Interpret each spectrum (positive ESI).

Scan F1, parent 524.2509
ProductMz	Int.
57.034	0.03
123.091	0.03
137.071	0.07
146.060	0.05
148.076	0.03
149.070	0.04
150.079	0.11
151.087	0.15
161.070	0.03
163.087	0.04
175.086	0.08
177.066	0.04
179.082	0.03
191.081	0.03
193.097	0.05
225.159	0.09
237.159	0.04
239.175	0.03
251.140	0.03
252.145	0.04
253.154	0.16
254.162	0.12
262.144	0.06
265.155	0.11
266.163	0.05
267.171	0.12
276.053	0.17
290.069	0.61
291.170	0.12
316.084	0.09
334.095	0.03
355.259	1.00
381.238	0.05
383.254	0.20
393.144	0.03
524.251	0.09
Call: Fragments with one fitting formula: 151.087 C8H11N2O+, 137.071 C7H9N2O+. Observed at 20.2 min.

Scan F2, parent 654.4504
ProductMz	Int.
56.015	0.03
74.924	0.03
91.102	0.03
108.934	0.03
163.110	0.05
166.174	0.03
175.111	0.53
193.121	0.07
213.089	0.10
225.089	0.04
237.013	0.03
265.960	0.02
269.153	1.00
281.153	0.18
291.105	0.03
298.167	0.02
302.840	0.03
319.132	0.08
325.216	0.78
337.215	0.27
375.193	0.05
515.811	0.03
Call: Likely formula C43H56O4 ([M+NH4]+, ion C43H60NO4+). Estimated probability 0.78. Observed at 22.0 min.
Peaks: 175.111 C12H15O+; 269.153 C18H21O2+; 281.153 C19H21O2+; 319.132 C21H19O3+; 325.216 C22H29O2+; 337.215 C23H29O2+
Possible structures for C43H56O4 [M+NH4]+ (probability): CC(C)(C)c1ccc(O)c(Cc2cc(C(C)(C)C)cc(Cc3cc(C(C)(C)C)cc(Cc4cc(C(C)(C)C)ccc4O)c3O)c2O)c1 0.28; CC(C)(C)c1cc(Cc2ccc(O)c(C(C)(C)C)c2)c(O)c(Cc2cc(C(C)(C)C)cc(Cc3ccc(O)c(C(C)(C)C)c3)c2O)c1 0.06; CC(C)(C)c1cc(C(c2ccc(O)c(C(C)(C)C)c2)C(C)(c2ccc(O)c(C(C)(C)C)c2)c2ccc(O)c(C(C)(C)C)c2)ccc1O 0.04; other 0.62

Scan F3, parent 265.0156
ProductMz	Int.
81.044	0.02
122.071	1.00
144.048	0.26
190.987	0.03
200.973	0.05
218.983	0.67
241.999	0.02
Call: Likely inorganic or metal-containing ion. A better scan would help confirm this. Estimated probability 0.77. Observed at 0.7 min.

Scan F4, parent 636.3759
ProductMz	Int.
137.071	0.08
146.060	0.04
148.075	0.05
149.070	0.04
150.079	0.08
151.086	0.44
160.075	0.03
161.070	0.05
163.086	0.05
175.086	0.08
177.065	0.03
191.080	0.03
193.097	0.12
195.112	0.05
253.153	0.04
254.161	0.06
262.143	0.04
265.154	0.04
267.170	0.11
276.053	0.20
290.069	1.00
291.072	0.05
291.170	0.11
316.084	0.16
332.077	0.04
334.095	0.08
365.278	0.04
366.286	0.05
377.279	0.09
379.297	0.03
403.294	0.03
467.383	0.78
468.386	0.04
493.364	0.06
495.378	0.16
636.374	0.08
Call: Fragments with one fitting formula: 151.086 C8H11N2O+, 137.071 C7H9N2O+. Observed at 23.1 min.

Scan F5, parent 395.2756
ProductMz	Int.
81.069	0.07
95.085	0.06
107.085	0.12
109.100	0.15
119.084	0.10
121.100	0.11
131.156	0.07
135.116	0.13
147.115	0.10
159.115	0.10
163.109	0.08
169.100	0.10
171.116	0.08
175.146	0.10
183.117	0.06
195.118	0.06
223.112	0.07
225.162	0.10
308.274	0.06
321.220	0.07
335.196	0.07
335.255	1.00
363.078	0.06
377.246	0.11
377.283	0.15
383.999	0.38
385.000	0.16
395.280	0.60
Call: Neutral losses: C2H4O2 to 335.255. Fragments with one fitting formula: 95.085 C7H11+. Observed at 19.7 min.

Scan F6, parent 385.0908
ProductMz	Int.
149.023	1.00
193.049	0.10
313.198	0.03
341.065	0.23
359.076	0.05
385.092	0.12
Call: Likely formula C20H16O8 ([M+H]+, ion C20H17O8+). Estimated probability 0.89. Observed at 14.6 min.
Peaks: 149.023 C8H5O3+; 193.049 C10H9O4+; 341.065 C18H13O7+; 359.076 C18H15O8+; 385.092 C20H17O8+ precursor
Possible structures for C20H16O8 [M+H]+ (probability): O=C1OCCOC(=O)c2ccc(cc2)C(=O)OCCOC(=O)c2ccc1cc2 0.45; O=C1OCCOC(=O)c2cccc(c2)C(=O)OCCOC(=O)c2cccc1c2 0.09; O=C1OCCOC(=O)c2ccccc2C(=O)OCCOC(=O)c2ccccc21 0.04; other 0.42

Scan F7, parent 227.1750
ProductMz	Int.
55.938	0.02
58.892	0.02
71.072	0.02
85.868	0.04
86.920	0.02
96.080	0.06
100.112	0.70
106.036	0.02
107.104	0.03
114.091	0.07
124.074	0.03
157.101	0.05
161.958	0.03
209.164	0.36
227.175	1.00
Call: Likely formula C12H22N2O2 ([M+H]+, ion C12H23N2O2+). Estimated probability 0.80. Observed at 22.0 min.
Peaks: 96.080 C6H10N+; 100.112 C6H14N+; 114.091 C6H12NO+; 209.164 C12H21N2O+; 227.175 C12H23N2O2+ precursor
Possible structures for C12H22N2O2 [M+H]+ (probability): 1,8-diazacyclotetradecane-2,7-dione, O=C1CCCCC(=O)NCCCCCCN1 0.36; other 0.64

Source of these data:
Source given for the study: environmental samples
Mass spectrometer: Q Exactive
Preparation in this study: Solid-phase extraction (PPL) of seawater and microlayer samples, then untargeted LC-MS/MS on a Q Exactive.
Material: dissolved organic matter
Setting: seaspray mesocosm
Extract: solid-phase extraction (PPL)
Project: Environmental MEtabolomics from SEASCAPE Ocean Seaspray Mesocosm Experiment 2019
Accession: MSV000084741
